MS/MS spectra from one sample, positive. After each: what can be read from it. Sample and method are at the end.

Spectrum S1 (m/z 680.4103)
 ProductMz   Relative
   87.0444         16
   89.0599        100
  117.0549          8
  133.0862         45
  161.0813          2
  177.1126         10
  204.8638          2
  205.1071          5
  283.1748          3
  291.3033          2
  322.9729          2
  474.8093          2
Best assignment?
Ion C29H62NO16+, likely [M+NH4]+ of C29H58O16; structure open. Class: Carboxylic acids and derivatives. Estimated probability 0.83. Observed at 3.3 min.
Ranked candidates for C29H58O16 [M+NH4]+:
- O=C(O)CCOCCOCCOCCOCCOCCOCCOCCOCCOCCOCCOCCOCCOCCO 21%
- COC(=O)COCCOCCOCCOCCOCCOCCOCCOCCOCCOCCOCCOCCOCCO 11%
- O=COCCOCCOCCOCCOCCOCCOCCOCCOCCOCCOCCOCCOCCOCCO (in silico) 4%
- none of these 64%
Peaks:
- 87.0444 C4H7O2+
- 89.0599 C4H9O2+
- 117.0549 C5H9O3+
- 133.0862 C6H13O3+
- 177.1126 C8H17O4+
- 205.1071 C9H17O5+

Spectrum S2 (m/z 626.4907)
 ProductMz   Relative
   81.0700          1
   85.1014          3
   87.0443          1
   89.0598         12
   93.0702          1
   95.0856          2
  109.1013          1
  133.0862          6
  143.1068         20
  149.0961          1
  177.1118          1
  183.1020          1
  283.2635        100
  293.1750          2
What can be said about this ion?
Low-mass fragments fit 143.1068 C8H15O2+, 133.0862 C6H13O3+, 89.0598 C4H9O2+. Formula candidates: C38H64N3O4+, score 0.46. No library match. Observed at 7.5 min.

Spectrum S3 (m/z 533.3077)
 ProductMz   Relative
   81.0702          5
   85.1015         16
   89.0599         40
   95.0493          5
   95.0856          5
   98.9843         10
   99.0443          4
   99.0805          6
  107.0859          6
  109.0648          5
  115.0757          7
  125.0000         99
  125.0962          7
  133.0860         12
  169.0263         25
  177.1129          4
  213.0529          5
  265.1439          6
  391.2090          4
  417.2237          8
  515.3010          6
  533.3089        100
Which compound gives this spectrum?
Ion formula probably C28H46NaO8+. A better scan would help confirm this. Estimated probability 0.68. Observed at 4.9 min.
Peaks:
- 81.0702 C6H9+
- 85.1015 C6H13+
- 95.0493 C6H7O+
- 95.0856 C7H11+
- 99.0443 C5H7O2+
- 99.0805 C6H11O+
- 107.0859 C8H11+
- 109.0648 C7H9O+
- 115.0757 C6H11O2+
- 125.0962 C8H13O+
- 169.0263 C9H6NaO2+
- 213.0529 C11H10NaO3+
- 265.1439 C15H21O4+
- 391.2090 C20H32NaO6+ (C8H14O2 lost)
- 417.2237 C22H34NaO6+ (C6H12O2 lost)
- 515.3010 C28H44NaO7+ (H2O lost)
- 533.3089 C28H46NaO8+ (precursor)

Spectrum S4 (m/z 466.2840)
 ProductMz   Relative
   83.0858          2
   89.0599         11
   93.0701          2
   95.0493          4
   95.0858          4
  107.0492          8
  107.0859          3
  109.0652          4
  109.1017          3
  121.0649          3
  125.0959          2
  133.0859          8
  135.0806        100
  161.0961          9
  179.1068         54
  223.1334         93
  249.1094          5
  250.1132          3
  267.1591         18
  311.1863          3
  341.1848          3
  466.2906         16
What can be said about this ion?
Low-mass fragments fit 135.0806 C9H11O+, 107.0492 C7H7O+, 89.0599 C4H9O2+. No confident formula. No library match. Observed at 4.5 min.

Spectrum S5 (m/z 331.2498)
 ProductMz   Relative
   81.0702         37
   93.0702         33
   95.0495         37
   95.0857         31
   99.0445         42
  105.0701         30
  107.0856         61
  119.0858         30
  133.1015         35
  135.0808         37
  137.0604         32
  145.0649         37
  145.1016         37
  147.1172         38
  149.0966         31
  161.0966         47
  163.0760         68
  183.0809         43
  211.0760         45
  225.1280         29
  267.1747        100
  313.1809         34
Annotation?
Low-mass fragments fit 119.0858 C9H11+, 107.0856 C8H11+, 105.0701 C8H9+, 99.0445 C5H7O2+, 95.0857 C7H11+, 95.0495 C6H7O+, 93.0702 C7H9+, 81.0702 C6H9+. No confident formula. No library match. Observed at 4.5 min.

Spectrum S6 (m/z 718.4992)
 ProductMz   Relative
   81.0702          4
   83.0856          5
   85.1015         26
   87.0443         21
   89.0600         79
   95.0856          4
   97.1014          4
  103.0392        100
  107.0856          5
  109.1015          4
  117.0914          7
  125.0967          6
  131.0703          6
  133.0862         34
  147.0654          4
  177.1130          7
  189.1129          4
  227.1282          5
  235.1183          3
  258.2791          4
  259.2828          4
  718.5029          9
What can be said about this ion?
[M+NH4]+ of C34H68O14; a weak lead is CCCCCCCCCCOCCOCCOCCOCCOCCOCCOCCOCCOCCOCCOCCOCC(=O)O or something close to it. Estimated probability 0.69. Observed at 5.9 min.
Ranked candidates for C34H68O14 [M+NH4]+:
- CCCCCCCCCCOCCOCCOCCOCCOCCOCCOCCOCCOCCOCCOCCOCC(=O)O 69%
- none of these 31%
Peaks:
- 83.0856 C6H11+
- 85.1015 C6H13+
- 87.0443 C4H7O2+
- 89.0600 C4H9O2+
- 97.1014 C7H13+
- 103.0392 C4H7O3+
- 107.0856 C8H11+
- 109.1015 C8H13+
- 117.0914 C6H13O2+
- 125.0967 C8H13O+
- 131.0703 C6H11O3+
- 133.0862 C6H13O3+
- 147.0654 C6H11O4+
- 177.1130 C8H17O4+
- 227.1282 C12H19O4+
- 258.2791 C16H36NO+
- 718.5029 C34H72NO14+ (precursor)

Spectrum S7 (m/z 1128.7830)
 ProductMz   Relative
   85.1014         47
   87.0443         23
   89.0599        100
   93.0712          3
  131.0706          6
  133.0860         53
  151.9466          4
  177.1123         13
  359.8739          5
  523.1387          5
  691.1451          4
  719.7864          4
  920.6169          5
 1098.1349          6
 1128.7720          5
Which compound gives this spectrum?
[M+NH4]+ of C54H110O22; a weak lead is CCCCCCCCCCCCOCCOCCOCCOCCOCCOCCOCCOCCOCCOCCOCCOCCOCCOCCOCCOCCOCCOCCOCCOCCOCCO or something close to it. Estimated probability 0.51. Observed at 6.3 min.
Ranked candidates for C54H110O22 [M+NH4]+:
- CCCCCCCCCCCCOCCOCCOCCOCCOCCOCCOCCOCCOCCOCCOCCOCCOCCOCCOCCOCCOCCOCCOCCOCCOCCO 31%
- CCCCCCCCCCOCCOCCOCCOCCOCCOCCOCCOCCOCCOCCOCCOCCOCCOCCOCCOCCOCCOCCOCCOCCOCCOCC (in silico) 4%
- CCCCCCCCCCCCOC(C)OCCOCCOCCOCCOCCOCCOCCOCCOCCOCCOCCOCCOCCOCCOCCOCCOCCOCCOCCOCCO (in silico) 3%
- none of these 62%
Peaks:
- 85.1014 C6H13+
- 87.0443 C4H7O2+
- 89.0599 C4H9O2+
- 131.0706 C6H11O3+
- 133.0860 C6H13O3+
- 177.1123 C8H17O4+
- 1128.7720 C54H114NO22+ (precursor)

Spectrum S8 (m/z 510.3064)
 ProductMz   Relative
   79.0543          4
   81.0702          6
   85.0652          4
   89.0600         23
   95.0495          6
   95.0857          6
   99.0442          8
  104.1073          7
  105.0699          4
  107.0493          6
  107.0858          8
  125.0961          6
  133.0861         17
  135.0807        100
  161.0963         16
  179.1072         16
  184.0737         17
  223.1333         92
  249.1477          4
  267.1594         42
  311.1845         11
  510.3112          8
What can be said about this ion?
[M+NH4]+ of C27H40O8; a weak lead is CC(C)(c1ccc(OCCOCCOCCO)cc1)c1ccc(OCCOCCOCCO)cc1 or something close to it. Estimated probability 0.51. Observed at 4.6 min.
Ranked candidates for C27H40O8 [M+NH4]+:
- CC(C)(c1ccc(OCCOCCOCCO)cc1)c1ccc(OCCOCCOCCO)cc1 35%
- none of these 65%
Peaks:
- 81.0702 C6H9+
- 85.0652 C5H9O+
- 95.0495 C6H7O+
- 95.0857 C7H11+
- 99.0442 C5H7O2+
- 107.0493 C7H7O+
- 107.0858 C8H11+
- 125.0961 C8H13O+
- 135.0807 C9H11O+
- 161.0963 C11H13O+
- 179.1072 C11H15O2+
- 184.0737 C9H12O4+•
- 223.1333 C13H19O3+
- 267.1594 C15H23O4+
- 311.1845 C17H27O5+ (C10H17NO3 lost)
- 510.3112 C27H44NO8+ (precursor)

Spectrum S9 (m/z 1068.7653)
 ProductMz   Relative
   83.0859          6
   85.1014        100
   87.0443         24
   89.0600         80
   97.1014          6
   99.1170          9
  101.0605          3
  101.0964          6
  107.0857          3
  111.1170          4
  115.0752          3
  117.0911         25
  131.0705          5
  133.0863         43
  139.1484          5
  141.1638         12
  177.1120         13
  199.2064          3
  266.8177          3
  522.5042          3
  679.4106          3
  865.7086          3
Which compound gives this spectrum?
[M+NH4]+ of C52H106O20; a weak lead is CCCCCCCCCCCCCCOCCOCCOCCOCCOCCOCCOCCOCCOCCOCCOCCOCCOCCOCCOCCOCCOCCOCCOCCO or something close to it. Estimated probability 0.51. Observed at 6.9 min.
Ranked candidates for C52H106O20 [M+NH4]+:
- CCCCCCCCCCCCCCOCCOCCOCCOCCOCCOCCOCCOCCOCCOCCOCCOCCOCCOCCOCCOCCOCCOCCOCCO 34%
- none of these 66%
Peaks:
- 83.0859 C6H11+
- 85.1014 C6H13+
- 87.0443 C4H7O2+
- 89.0600 C4H9O2+
- 97.1014 C7H13+
- 99.1170 C7H15+
- 101.0964 C6H13O+
- 117.0911 C6H13O2+
- 131.0705 C6H11O3+
- 133.0863 C6H13O3+
- 139.1484 C10H19+
- 141.1638 C10H21+
- 177.1120 C8H17O4+

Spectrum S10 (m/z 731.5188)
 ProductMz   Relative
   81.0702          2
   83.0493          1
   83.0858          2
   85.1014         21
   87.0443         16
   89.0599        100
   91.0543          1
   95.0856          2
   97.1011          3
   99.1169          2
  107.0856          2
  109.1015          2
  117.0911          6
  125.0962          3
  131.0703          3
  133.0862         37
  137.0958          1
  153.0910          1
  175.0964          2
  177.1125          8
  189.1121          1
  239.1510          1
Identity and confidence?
Ion formula probably C36H75O14+. Another ion of the same compound would help confirm this. Estimated probability 0.59. Observed at 5.8 min.
Peaks:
- 85.1014 C6H13+
- 87.0443 C4H7O2+
- 89.0599 C4H9O2+
- 117.0911 C6H13O2+
- 133.0862 C6H13O3+
- 177.1125 C8H17O4+

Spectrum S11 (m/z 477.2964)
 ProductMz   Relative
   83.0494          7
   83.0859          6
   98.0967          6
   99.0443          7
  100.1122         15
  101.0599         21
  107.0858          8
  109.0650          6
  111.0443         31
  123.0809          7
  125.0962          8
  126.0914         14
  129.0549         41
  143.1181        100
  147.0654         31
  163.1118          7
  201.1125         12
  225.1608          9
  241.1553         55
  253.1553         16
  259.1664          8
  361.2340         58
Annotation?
Formula candidates: C26H41N2O6+, score 0.65. Under C26H41N2O6+: fragments: 361.2340 C17H33N2O6+, 259.1664 C12H23N2O4+, 253.1553 C13H21N2O3+, 241.1553 C12H21N2O3+, 225.1608 C12H21N2O2+, 201.1125 C10H17O4+, 163.1118 C11H15O+, 147.0654 C6H11O4+, 143.1181 C7H15N2O+, 129.0549 C6H9O3+, 126.0914 C7H12NO+, 125.0962 C8H13O+, 123.0809 C8H11O+, 111.0443 C6H7O2+, 109.0650 C7H9O+, 107.0858 C8H11+, 101.0599 C5H9O2+, 100.1122 C6H14N+, 99.0443 C5H7O2+, 98.0967 C6H12N+, 83.0859 C6H11+, 83.0494 C5H7O+. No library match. Observed at 3.9 min.

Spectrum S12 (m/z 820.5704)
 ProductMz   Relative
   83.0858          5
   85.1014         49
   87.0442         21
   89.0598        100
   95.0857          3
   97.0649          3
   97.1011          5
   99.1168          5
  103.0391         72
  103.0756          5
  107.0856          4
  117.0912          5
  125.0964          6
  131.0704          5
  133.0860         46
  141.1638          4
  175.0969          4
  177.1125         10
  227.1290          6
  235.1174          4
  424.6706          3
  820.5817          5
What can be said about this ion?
Low-mass fragments fit 133.0860 C6H13O3+, 131.0704 C6H11O3+, 125.0964 C8H13O+, 117.0912 C6H13O2+, 103.0756 C5H11O2+, 103.0391 C4H7O3+, 99.1168 C7H15+, 89.0598 C4H9O2+, 87.0442 C4H7O2+, 85.1014 C6H13+. Possible markers: 133.0860 (polyethylene glycol unit), 89.0598 (polyethylene glycol unit). No confident formula. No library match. Observed at 6.2 min.

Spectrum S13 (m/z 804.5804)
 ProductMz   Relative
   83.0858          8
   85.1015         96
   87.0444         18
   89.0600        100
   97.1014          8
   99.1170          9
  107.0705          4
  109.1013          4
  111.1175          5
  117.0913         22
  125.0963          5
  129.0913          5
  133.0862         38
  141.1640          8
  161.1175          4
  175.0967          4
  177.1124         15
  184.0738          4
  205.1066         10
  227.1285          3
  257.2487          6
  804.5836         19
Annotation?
Low-mass fragments fit 141.1640 C10H21+, 133.0862 C6H13O3+, 129.0913 C7H13O2+, 117.0913 C6H13O2+, 99.1170 C7H15+, 97.1014 C7H13+, 89.0600 C4H9O2+, 87.0444 C4H7O2+, 85.1015 C6H13+, 83.0858 C6H11+. Possible markers: 133.0862 (polyethylene glycol unit), 89.0600 (polyethylene glycol unit). No confident formula. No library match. Observed at 6.9 min.

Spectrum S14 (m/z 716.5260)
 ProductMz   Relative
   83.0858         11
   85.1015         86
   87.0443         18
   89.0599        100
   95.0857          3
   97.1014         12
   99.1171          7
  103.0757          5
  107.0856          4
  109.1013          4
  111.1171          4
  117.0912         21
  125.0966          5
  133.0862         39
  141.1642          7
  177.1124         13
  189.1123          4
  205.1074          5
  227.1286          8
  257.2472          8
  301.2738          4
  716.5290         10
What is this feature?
Low-mass fragments fit 141.1642 C10H21+, 133.0862 C6H13O3+, 125.0966 C8H13O+, 117.0912 C6H13O2+, 99.1171 C7H15+, 97.1014 C7H13+, 89.0599 C4H9O2+, 87.0443 C4H7O2+, 85.1015 C6H13+, 83.0858 C6H11+. Possible markers: 133.0862 (polyethylene glycol unit), 89.0599 (polyethylene glycol unit). Formula candidates: C39H75NO8P+, score 0.10. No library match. Observed at 6.9 min.

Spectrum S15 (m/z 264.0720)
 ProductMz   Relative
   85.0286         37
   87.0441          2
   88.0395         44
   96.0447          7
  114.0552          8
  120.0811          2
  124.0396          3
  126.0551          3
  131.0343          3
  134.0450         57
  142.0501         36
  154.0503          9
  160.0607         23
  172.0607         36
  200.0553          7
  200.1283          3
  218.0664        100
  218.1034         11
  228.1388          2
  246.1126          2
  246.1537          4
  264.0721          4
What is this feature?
Tentatively 2-[bis(carboxymethyl)amino]pentanedioic acid, O=C(O)CCC(C(=O)O)N(CC(=O)O)CC(=O)O (C9H13NO8, [M+H]+). Class: Carboxylic acids and derivatives. Estimated probability 0.52. Observed at 0.5 min.
Ranked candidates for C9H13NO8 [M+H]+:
- 2-[bis(carboxymethyl)amino]pentanedioic acid, O=C(O)CCC(C(=O)O)N(CC(=O)O)CC(=O)O 52%
- 2-[bis(formyloxymethyl)amino]pentanedioic acid, O=COCN(COC=O)C(CCC(=O)O)C(=O)O 5%
- none of these 43%
Peaks:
- 85.0286 C4H5O2+ (C5H9NO6 lost)
- 88.0395 C3H6NO2+ (C6H8O6 lost)
- 96.0447 C5H6NO+ (C4H8O7 lost)
- 114.0552 C5H8NO2+ (C4H6O6 lost)
- 134.0450 C4H8NO4+ (C5H6O4 lost)
- 142.0501 C6H8NO3+ (C3H6O5 lost)
- 154.0503 C7H8NO3+ (C2H6O5 lost)
- 160.0607 C6H10NO4+ (C3H4O4 lost)
- 172.0607 C7H10NO4+ (C2H4O4 lost)
- 200.0553 C8H10NO5+ (CH2O2 + H2O lost)
- 218.0664 C8H12NO6+ (CH2O2 lost)
- 264.0721 C9H14NO8+ (precursor)

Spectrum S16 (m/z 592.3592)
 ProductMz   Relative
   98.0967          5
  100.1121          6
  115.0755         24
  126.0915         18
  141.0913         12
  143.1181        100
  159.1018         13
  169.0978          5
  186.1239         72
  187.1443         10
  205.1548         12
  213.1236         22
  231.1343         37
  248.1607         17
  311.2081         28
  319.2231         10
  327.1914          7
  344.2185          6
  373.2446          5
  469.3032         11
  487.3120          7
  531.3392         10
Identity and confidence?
Ion formula probably C26H50N5O10+. Estimated probability 0.59. Observed at 3.8 min.
Peaks:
- 98.0967 C6H12N+
- 100.1121 C6H14N+
- 115.0755 C6H11O2+
- 126.0915 C7H12NO+
- 141.0913 C8H13O2+
- 143.1181 C7H15N2O+
- 159.1018 C8H15O3+
- 169.0978 C8H13N2O2+
- 186.1239 C8H16N3O2+
- 187.1443 C9H19N2O2+
- 205.1548 C9H21N2O3+
- 213.1236 C10H17N2O3+
- 231.1343 C10H19N2O4+
- 248.1607 C10H22N3O4+
- 319.2231 C15H31N2O5+
- 327.1914 C16H27N2O5+
- 344.2185 C16H30N3O5+
- 373.2446 C17H33N4O5+
- 487.3120 C23H43N4O7+ (C3H7NO3 lost)
- 531.3392 C25H47N4O8+ (CH3NO2 lost)

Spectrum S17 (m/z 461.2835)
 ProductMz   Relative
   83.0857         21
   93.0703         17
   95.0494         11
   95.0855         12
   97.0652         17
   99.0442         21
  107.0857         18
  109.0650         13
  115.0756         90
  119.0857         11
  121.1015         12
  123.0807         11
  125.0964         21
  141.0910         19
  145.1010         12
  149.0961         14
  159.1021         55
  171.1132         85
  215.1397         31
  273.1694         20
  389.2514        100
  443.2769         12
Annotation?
Low-mass fragments fit 171.1132 C8H15N2O2+, 159.1021 C8H15O3+, 145.1010 C11H13+, 125.0964 C8H13O+, 123.0807 C8H11O+, 121.1015 C9H13+, 119.0857 C9H11+, 115.0756 C6H11O2+, 109.0650 C7H9O+, 107.0857 C8H11+, 99.0442 C5H7O2+, 97.0652 C6H9O+, 95.0855 C7H11+, 95.0494 C6H7O+, 93.0703 C7H9+, 83.0857 C6H11+. Formula candidates: C26H41N2O3S+, score 0.41. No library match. Observed at 4.1 min.

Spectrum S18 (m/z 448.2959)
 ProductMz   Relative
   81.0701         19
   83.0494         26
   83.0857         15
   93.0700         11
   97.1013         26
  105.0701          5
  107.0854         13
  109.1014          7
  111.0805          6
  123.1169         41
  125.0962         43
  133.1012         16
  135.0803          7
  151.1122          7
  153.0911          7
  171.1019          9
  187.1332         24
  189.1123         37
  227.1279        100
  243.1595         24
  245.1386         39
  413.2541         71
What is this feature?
Low-mass fragments fit 171.1019 C9H15O3+, 151.1122 C10H15O+, 133.1012 C10H13+, 125.0962 C8H13O+, 123.1169 C9H15+, 111.0805 C7H11O+, 109.1014 C8H13+, 107.0854 C8H11+, 105.0701 C8H9+, 97.1013 C7H13+, 93.0700 C7H9+, 83.0857 C6H11+, 83.0494 C5H7O+, 81.0701 C6H9+. No confident formula. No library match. Observed at 4.7 min.

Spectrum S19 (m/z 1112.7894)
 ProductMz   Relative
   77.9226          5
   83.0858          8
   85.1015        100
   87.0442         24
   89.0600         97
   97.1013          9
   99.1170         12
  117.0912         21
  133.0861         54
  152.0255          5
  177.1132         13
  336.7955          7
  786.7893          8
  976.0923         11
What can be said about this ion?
[M+NH4]+ of C54H110O21; a weak lead is CCCCCCCCCCCCCCOCCOCCOCCOCCOCCOCCOCCOCCOCCOCCOCCOCCOCCOCCOCCOCCOCCOCCOCCOCCO or something close to it. Class: Organooxygen compounds. Estimated probability 0.67. Observed at 6.9 min.
Ranked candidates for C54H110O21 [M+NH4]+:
- CCCCCCCCCCCCCCOCCOCCOCCOCCOCCOCCOCCOCCOCCOCCOCCOCCOCCOCCOCCOCCOCCOCCOCCOCCO 67%
- none of these 33%
Peaks:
- 83.0858 C6H11+
- 85.1015 C6H13+
- 87.0442 C4H7O2+
- 89.0600 C4H9O2+
- 97.1013 C7H13+
- 99.1170 C7H15+
- 117.0912 C6H13O2+
- 133.0861 C6H13O3+
- 177.1132 C8H17O4+

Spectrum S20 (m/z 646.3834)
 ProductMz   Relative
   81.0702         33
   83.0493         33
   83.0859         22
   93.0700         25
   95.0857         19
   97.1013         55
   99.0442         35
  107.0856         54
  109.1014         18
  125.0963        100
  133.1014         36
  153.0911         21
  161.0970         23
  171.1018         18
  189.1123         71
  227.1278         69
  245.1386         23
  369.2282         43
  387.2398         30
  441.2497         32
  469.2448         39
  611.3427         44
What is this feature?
Ion formula probably C32H56NO12+. Another ion of the same compound would help confirm this. Estimated probability 0.59. Observed at 5.3 min.
Peaks:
- 81.0702 C6H9+
- 83.0493 C5H7O+
- 83.0859 C6H11+
- 93.0700 C7H9+
- 95.0857 C7H11+
- 97.1013 C7H13+
- 99.0442 C5H7O2+
- 107.0856 C8H11+
- 109.1014 C8H13+
- 125.0963 C8H13O+
- 133.1014 C10H13+
- 153.0911 C9H13O2+
- 161.0970 C11H13O+
- 171.1018 C9H15O3+
- 189.1123 C9H17O4+
- 227.1278 C12H19O4+
- 245.1386 C12H21O5+
- 369.2282 C20H33O6+
- 387.2398 C20H35O7+
- 441.2497 C23H37O8+
- 469.2448 C24H37O9+ (C8H19NO3 lost)
- 611.3427 C32H51O11+ (H2O + NH3 lost)

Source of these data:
Study organism: Homo sapiens
Mass spectrometer: Q Exactive
This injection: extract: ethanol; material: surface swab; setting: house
Dataset: Homechem LCMS data
Accession: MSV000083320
